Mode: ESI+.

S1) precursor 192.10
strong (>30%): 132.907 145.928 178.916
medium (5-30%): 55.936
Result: Likely inorganic or metal-containing ion. A better scan would help confirm this. tR 8.2 min.

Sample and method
Sample origin: Mus musculus
Instrument: ABI Sciex 5600 TripleTOF
Material: serum
Treatment: none (chow diet)
Genotype: Ahr heterozygous (Ahr+/-)
Sample: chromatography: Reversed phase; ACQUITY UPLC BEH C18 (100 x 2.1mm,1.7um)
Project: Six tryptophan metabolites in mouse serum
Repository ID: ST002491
